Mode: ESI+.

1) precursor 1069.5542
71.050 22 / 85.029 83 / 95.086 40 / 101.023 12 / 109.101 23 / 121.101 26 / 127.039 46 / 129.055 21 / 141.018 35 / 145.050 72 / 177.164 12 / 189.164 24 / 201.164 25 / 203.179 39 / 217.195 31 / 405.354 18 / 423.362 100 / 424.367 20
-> Likely Soyasaponin bg, CC1=C(O)C(=O)CC(OC2CC(C)(C)CC3C4=CCC5C6(C)CCC(OC7OC(C(=O)O)C(O)C(O)C7OC7OC(CO)C(O)C(O)C7OC7OC(C)C(O)C(O)C7O)C(C)(CO)C6CCC5(C)C4(C)CCC23C)O1 or a close isomer (C54H84O21, [M+H]+). Retention time: 4.8 min.
Possible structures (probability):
- Soyasaponin bg, CC1=C(O)C(=O)CC(OC2CC(C)(C)CC3C4=CCC5C6(C)CCC(OC7OC(C(=O)O)C(O)C(O)C7OC7OC(CO)C(O)C(O)C7OC7OC(C)C(O)C(O)C7O)C(C)(CO)C6CCC5(C)C4(C)CCC23C)O1 as [M+H]+ (21%)
- Primulic acid, CC1OC(OC2C(OC3CCC4(C)C(CCC5(C)C4CC=C4C6CC(C)(C)CCC6(CO)C(O)CC45C)C3(C)C)OC(C(=O)O)C(OC3OC(COC4OC(CO)C(O)C(O)C4O)C(O)C(O)C3O)C2O)C(O)C(O)C1O as [M+H-2H2O]+ (3%)
- something else (76%)
Assigned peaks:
- 423.362: C30H47O+
- 405.354: C30H45+
- 217.195: C16H25+
- 203.179: C15H23+
- 201.164: C15H21+
- 189.164: C14H21+
- 177.164: C13H21+
- 145.050: C6H9O4+
- 141.018: C6H5O4+
- 129.055: C6H9O3+
- 127.039: C6H7O3+
- 121.101: C9H13+
- 109.101: C8H13+
- 101.023: C4H5O3+
- 95.086: C7H11+
- 85.029: C4H5O2+
- 71.050: C4H7O+

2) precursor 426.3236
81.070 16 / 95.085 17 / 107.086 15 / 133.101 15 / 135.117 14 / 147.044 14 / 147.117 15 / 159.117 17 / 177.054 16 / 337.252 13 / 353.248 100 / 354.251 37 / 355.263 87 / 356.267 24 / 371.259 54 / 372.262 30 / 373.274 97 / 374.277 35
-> The ion is C24H44NO5+. Class: Steroids and steroid derivatives. A better scan would help confirm this. Retention time: 3.8 min.
Assigned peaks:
- 373.274: C24H37O3+
- 355.263: C24H35O2+
- 337.252: C24H33O+
- 177.054: C10H9O3+
- 159.117: C12H15+
- 147.117: C11H15+
- 147.044: C9H7O2+
- 135.117: C10H15+
- 133.101: C10H13+
- 107.086: C8H11+
- 95.085: C7H11+
- 81.070: C6H9+

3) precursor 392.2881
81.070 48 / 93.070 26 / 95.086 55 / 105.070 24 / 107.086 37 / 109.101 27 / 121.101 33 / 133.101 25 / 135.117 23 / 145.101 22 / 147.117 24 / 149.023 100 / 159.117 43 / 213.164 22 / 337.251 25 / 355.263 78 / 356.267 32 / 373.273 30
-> Best ion formula, uncertain: C24H39O4+. The selected precursor is its M+1 isotope peak. Retention time: 4.2 min.

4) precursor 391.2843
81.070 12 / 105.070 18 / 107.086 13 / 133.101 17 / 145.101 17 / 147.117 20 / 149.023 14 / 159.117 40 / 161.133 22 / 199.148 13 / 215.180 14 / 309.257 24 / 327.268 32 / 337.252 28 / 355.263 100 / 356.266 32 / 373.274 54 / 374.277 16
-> Likely cholic acid, CC(CCC(=O)O)C1CCC2C3C(O)CC4CC(O)CCC4(C)C3CC(O)C12C or a close isomer (C24H40O5, [M+H-H2O]+). Class: Steroids and steroid derivatives. Retention time: 4.5 min.
Possible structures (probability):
- cholic acid, CC(CCC(=O)O)C1CCC2C3C(O)CC4CC(O)CCC4(C)C3CC(O)C12C as [M+H-H2O]+ (35%)
- CC(CCC(=O)O)C1CCC2C3CCC4CC(O)CCC4(C)C34OC4CC12C as [M+H]+ (4%)
- 3beta-Hydroxy-11-oxo-5beta-cholan-24-oic Acid, CC(CCC(=O)O)C1CCC2C3CCC4CC(O)CCC4(C)C3C(=O)CC12C as [M+H]+ (4%)
- CC(CCC(=O)O)C1CCC2C3C(O)CC4CC(O)CCC4(C)C3C(O)CC12C as [M+H-H2O]+ (4%)
- 3alpha,12alpha,15alpha-Trihydroxy-5beta-cholan-24-oic Acid, CC(CCC(=O)O)C1CC(O)C2C3CCC4CC(O)CCC4(C)C3CC(O)C12C as [M+H-H2O]+ (4%)
- something else (49%)
Assigned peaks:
- 373.274: C24H37O3+
- 355.263: C24H35O2+
- 337.252: C24H33O+
- 327.268: C23H35O+
- 309.257: C23H33+
- 215.180: C16H23+
- 199.148: C15H19+
- 161.133: C12H17+
- 159.117: C12H15+
- 149.023: C8H5O3+
- 147.117: C11H15+
- 145.101: C11H13+
- 133.101: C10H13+
- 107.086: C8H11+
- 105.070: C8H9+
- 81.070: C6H9+

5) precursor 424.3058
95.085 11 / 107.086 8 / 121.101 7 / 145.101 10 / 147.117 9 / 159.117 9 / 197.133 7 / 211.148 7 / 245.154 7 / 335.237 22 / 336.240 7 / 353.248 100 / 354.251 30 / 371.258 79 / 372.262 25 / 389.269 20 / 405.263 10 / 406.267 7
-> Likely 3-Dehydrocholic acid, CC(CCC(=O)O)C1CCC2C3C(O)CC4CC(=O)CCC4(C)C3CC(O)C12C or a close isomer (C24H38O5, [M+NH4]+). Class: Steroids and steroid derivatives. Retention time: 4.2 min.
Possible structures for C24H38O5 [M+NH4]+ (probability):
- 3-Dehydrocholic acid, CC(CCC(=O)O)C1CCC2C3C(O)CC4CC(=O)CCC4(C)C3CC(O)C12C (38%)
- something else (62%)
Assigned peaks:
- 389.269: C24H37O4+
- 371.258: C24H35O3+
- 353.248: C24H33O2+
- 335.237: C24H31O+
- 211.148: C16H19+
- 197.133: C15H17+
- 159.117: C12H15+
- 147.117: C11H15+
- 145.101: C11H13+
- 121.101: C9H13+
- 107.086: C8H11+
- 95.085: C7H11+

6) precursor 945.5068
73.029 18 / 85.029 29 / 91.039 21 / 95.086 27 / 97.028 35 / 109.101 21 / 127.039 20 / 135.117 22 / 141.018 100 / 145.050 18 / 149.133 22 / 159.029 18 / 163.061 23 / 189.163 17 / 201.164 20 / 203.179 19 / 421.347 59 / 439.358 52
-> C47H77O19+; most likely C47H76O19 as [M+H]+. No structure assigned. Retention time: 3.4 min.
Possible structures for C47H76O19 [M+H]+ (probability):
- Kudzusaponin SA2, CC1(C)CC2C3=CCC4C5(C)CCC(OC6OC(C(=O)O)C(O)C(O)C6OC6OC(CO)C(O)C(O)C6O)C(C)(CO)C5CCC4(C)C3(C)CCC2(C)C(OC2OCC(O)C(O)C2O)C1O (15%)
- something else (85%)
Assigned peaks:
- 439.358: C30H47O2+
- 421.347: C30H45O+
- 203.179: C15H23+
- 201.164: C15H21+
- 189.163: C14H21+
- 163.061: C6H11O5+
- 159.029: C6H7O5+
- 149.133: C11H17+
- 145.050: C6H9O4+
- 141.018: C6H5O4+
- 135.117: C10H15+
- 127.039: C6H7O3+
- 109.101: C8H13+
- 97.028: C5H5O2+
- 95.086: C7H11+
- 91.039: C3H7O3+
- 85.029: C4H5O2+
- 73.029: C3H5O2+

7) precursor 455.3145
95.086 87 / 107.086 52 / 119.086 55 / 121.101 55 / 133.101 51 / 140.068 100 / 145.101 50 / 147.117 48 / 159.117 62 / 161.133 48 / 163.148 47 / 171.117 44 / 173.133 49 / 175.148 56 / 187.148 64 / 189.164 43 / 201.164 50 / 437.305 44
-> The ion is C29H43O4+. Retention time: 4.6 min.
Assigned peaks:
- 437.305: C29H41O3+
- 201.164: C15H21+
- 189.164: C14H21+
- 187.148: C14H19+
- 175.148: C13H19+
- 173.133: C13H17+
- 171.117: C13H15+
- 163.148: C12H19+
- 161.133: C12H17+
- 159.117: C12H15+
- 147.117: C11H15+
- 145.101: C11H13+
- 133.101: C10H13+
- 121.101: C9H13+
- 119.086: C9H11+
- 107.086: C8H11+
- 95.086: C7H11+

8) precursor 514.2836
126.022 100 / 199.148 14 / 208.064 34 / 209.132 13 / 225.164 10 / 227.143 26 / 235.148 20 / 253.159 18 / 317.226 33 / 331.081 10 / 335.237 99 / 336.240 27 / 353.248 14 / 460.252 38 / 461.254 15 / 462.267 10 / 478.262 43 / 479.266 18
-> [M+H]+ of C26H43NO7S; best candidate, uncertain: 7-oxo-taurodeoxycholate, CC(CCC(=O)NCCS(=O)(=O)O)C1CCC2C3C(=O)CC4CC(O)CCC4(C)C3CC(O)C12C. Class: Steroids and steroid derivatives. Retention time: 3.4 min.
Possible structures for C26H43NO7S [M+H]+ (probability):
- 7-oxo-taurodeoxycholate, CC(CCC(=O)NCCS(=O)(=O)O)C1CCC2C3C(=O)CC4CC(O)CCC4(C)C3CC(O)C12C (53%)
- something else (47%)
Assigned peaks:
- 478.262: C26H40NO5S+
- 460.252: C26H38NO4S+
- 353.248: C24H33O2+
- 335.237: C24H31O+
- 317.226: C24H29+
- 253.159: C18H21O+
- 235.148: C18H19+
- 227.143: C16H19O+
- 225.164: C17H21+
- 209.132: C16H17+
- 208.064: C7H14NO4S+
- 199.148: C15H19+
- 126.022: C2H8NO3S+

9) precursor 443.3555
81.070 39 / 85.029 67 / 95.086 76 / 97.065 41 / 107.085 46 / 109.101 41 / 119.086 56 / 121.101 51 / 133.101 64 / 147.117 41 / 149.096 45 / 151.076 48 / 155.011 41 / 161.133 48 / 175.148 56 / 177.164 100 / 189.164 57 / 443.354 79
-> Best ion formula, uncertain: C25H48NO5+. The selected precursor is its M+1 isotope peak. Retention time: 5.1 min.

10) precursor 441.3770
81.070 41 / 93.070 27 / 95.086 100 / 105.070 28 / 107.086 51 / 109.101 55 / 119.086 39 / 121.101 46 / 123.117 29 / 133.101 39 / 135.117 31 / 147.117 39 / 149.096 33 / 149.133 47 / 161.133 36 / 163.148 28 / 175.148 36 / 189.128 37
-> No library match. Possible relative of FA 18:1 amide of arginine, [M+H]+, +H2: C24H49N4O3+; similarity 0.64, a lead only. Formula candidates: C27H53O2S+ (100% of fragment height). Low-mass fragments fit 163.148 C12H19+, 161.133 C12H17+, 149.133 C11H17+, 149.096 C10H13O+, 147.117 C11H15+, 135.117 C10H15+, 133.101 C10H13+, 123.117 C9H15+, 121.101 C9H13+, 119.086 C9H11+, 109.101 C8H13+, 107.086 C8H11+, 105.070 C8H9+, 95.086 C7H11+, 93.070 C7H9+, 81.070 C6H9+. Retention time: 4.4 min.

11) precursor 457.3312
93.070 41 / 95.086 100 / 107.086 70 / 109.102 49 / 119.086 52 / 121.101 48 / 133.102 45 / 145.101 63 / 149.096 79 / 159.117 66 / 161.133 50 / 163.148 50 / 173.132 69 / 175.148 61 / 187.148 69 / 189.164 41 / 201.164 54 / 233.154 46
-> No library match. Formula: undetermined. Low-mass fragments fit 173.132 C13H17+, 163.148 C12H19+, 161.133 C12H17+, 159.117 C12H15+, 149.096 C10H13O+, 145.101 C11H13+, 133.102 C10H13+, 121.101 C9H13+, 119.086 C9H11+, 109.102 C8H13+, 107.086 C8H11+, 95.086 C7H11+, 93.070 C7H9+. Retention time: 4.2 min.

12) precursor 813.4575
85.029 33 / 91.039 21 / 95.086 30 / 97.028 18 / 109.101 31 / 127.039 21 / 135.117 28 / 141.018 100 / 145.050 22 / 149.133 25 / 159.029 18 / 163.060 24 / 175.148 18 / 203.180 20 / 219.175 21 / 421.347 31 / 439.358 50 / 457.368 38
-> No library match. Formula: undetermined. Low-mass fragments fit 149.133 C11H17+, 135.117 C10H15+, 127.039 C6H7O3+, 109.101 C8H13+, 95.086 C7H11+, 91.039 C3H7O3+, 85.029 C4H5O2+. Retention time: 3.4 min.

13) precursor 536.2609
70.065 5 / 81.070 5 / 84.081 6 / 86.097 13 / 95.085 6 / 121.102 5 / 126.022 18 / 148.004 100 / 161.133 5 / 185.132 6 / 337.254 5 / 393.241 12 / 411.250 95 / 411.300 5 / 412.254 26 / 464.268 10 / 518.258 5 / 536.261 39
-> C26H43NNaO7S+; most likely C26H43NO7S as [M+Na]+. No structure assigned. Class: Steroids and steroid derivatives. Retention time: 3.5 min.
Assigned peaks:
- 536.261: C26H43NNaO7S+ (precursor)
- 464.268: C22H42NO7S+
- 411.250: C24H36NaO4+
- 185.132: C14H17+
- 161.133: C12H17+
- 126.022: C2H8NO3S+
- 121.102: C9H13+
- 95.085: C7H11+
- 86.097: C5H12N+
- 84.081: C5H10N+
- 81.070: C6H9+
- 70.065: C4H8N+

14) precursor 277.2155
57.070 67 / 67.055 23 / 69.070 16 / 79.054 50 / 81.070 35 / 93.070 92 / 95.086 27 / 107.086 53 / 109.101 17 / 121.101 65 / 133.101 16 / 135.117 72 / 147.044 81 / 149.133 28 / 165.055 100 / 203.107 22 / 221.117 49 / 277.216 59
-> The ion is C18H29O2+. Retention time: 5.0 min.
Assigned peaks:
- 277.216: C18H29O2+ (precursor)
- 149.133: C11H17+
- 135.117: C10H15+
- 133.101: C10H13+
- 121.101: C9H13+
- 109.101: C8H13+
- 107.086: C8H11+
- 95.086: C7H11+
- 93.070: C7H9+
- 81.070: C6H9+
- 79.054: C6H7+
- 69.070: C5H9+
- 67.055: C5H7+
- 57.070: C4H9+

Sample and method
Sample origin: Mus musculus
Acquired on: Q Exactive
Study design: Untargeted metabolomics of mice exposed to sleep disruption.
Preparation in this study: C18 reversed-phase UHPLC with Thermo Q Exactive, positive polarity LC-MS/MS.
Strain: C57BL/6N
Treatment: sleep disruption (group not specified)
Method: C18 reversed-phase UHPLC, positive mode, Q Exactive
Data set: ONR MouseStudy
